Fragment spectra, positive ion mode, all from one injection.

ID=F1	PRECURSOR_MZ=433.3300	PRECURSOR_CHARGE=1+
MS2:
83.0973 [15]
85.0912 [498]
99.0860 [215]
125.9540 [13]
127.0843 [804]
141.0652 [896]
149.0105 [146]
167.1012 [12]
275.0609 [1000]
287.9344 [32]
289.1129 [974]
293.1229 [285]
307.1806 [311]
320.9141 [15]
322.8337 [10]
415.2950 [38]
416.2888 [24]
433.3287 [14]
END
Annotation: Tentative composition C27H45O4+. A better scan would help confirm this. Some main peaks are unassigned, so the spectrum may be mixed. Observed at 862 s.

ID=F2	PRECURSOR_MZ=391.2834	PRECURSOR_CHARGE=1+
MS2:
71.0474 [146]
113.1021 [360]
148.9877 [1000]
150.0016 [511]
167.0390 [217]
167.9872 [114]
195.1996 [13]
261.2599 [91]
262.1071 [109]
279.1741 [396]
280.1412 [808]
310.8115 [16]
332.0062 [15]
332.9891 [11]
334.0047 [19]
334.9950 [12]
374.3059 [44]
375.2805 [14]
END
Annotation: Tentative composition C24H39O4+. A better scan would help confirm this. Some main peaks are unassigned, so the spectrum may be mixed. Observed at 864 s.

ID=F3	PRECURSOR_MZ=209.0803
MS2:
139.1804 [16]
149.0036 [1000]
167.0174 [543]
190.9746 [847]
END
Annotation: Tentative composition C11H13O4+. A better scan would help confirm this. Some main peaks are unassigned, so the spectrum may be mixed. Observed at 865 s.

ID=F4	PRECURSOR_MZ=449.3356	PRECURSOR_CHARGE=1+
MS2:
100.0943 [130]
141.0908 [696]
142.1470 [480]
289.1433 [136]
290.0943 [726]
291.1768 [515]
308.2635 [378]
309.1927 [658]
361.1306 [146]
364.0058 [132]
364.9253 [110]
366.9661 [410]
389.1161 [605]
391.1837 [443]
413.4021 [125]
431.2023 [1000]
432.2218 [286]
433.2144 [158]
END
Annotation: The ion is C26H45N2O4+. A better scan would help confirm this. Some main peaks are unassigned, so the spectrum may be mixed. Observed at 870 s.

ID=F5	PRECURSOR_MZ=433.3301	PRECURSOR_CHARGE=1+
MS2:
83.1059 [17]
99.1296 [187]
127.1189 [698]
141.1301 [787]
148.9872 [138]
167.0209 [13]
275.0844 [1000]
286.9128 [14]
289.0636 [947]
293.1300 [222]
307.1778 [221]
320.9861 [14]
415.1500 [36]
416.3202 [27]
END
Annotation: Tentative composition C27H45O4+. A better scan would help confirm this. Some main peaks are unassigned, so the spectrum may be mixed. Observed at 872 s.

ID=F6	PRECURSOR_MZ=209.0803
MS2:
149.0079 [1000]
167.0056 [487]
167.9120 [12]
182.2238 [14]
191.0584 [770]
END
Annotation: Tentative composition C11H13O4+. Some main peaks are unassigned, so the spectrum may be mixed. Observed at 878 s.

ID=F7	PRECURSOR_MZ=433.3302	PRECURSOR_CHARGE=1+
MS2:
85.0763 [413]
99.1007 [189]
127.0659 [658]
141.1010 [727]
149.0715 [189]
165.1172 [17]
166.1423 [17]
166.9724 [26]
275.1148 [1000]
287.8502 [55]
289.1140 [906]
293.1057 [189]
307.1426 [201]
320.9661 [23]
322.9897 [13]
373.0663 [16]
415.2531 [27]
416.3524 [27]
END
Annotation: Tentative composition C27H45O4+. A better scan would help confirm this. Some main peaks are unassigned, so the spectrum may be mixed. Observed at 884 s.

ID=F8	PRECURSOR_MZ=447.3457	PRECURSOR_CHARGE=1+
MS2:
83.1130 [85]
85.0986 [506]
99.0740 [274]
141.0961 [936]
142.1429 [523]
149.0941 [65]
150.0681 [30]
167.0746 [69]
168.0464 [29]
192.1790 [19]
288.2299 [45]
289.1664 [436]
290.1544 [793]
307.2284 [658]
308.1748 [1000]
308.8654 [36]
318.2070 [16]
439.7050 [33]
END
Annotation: Tentative composition C28H47O4+. A better scan would help confirm this. Some main peaks are unassigned, so the spectrum may be mixed. Observed at 885 s.

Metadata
Organism or sample type: Homo sapiens
Mass spectrometer: LTQ Velos ETD
This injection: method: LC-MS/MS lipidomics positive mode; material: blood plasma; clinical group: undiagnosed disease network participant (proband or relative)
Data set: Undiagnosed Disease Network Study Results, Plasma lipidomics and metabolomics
